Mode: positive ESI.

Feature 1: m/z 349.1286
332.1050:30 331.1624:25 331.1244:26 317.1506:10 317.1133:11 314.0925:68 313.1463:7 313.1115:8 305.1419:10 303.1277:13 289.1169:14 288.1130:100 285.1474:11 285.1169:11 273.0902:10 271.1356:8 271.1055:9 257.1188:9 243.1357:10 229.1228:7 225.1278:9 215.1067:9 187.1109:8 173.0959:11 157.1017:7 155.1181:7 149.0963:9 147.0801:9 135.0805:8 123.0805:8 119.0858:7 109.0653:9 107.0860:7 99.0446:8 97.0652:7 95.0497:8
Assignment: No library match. Formula candidates: C19H17N4O3+ 0.37. Neutral losses: H2O + NH3 to 314.0925. Small ions: 157.1017 C12H13+, 155.1181 C8H15N2O+, 147.0801 C10H11O+, 119.0858 C9H11+, 109.0653 C7H9O+, 107.0860 C8H11+, 99.0446 C5H7O2+, 97.0652 C6H9O+. Observed at 256 s.

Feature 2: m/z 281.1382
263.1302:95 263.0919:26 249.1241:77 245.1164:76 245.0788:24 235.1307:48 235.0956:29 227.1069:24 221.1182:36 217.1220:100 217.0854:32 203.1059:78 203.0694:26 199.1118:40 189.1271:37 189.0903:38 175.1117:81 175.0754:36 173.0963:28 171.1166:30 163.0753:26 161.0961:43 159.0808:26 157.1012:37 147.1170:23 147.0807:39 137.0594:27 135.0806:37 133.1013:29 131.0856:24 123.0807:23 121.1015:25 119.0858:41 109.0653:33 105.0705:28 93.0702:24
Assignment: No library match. No formula scored well. Neutral losses: 2 H2O to 245.1164, C2H4O2 to 221.1182, CH2O2 + H2O to 217.1220, C6H10O5 to 119.0858. Small ions: 171.1166 C13H15+, 157.1012 C12H13+, 147.1170 C11H15+, 131.0856 C10H11+, 119.0858 C9H11+, 109.0653 C7H9O+, 93.0702 C7H9+. Observed at 259 s.

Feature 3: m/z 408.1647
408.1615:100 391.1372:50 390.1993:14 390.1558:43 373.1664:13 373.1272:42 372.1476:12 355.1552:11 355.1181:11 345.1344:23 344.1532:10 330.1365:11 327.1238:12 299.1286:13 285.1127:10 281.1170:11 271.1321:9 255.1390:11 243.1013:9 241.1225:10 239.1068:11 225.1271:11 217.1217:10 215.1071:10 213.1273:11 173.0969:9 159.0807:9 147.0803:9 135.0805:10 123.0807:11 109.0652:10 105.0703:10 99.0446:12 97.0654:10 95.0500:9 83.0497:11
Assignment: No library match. No formula scored well. Neutral losses: H2O to 390.1558, H2O + NH3 to 373.1272. Small ions: 147.0803 C10H11O+, 109.0652 C7H9O+, 105.0703 C8H9+. Observed at 259 s.

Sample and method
Source given for the study: environmental samples
Mass spectrometer: Q Exactive
Preparation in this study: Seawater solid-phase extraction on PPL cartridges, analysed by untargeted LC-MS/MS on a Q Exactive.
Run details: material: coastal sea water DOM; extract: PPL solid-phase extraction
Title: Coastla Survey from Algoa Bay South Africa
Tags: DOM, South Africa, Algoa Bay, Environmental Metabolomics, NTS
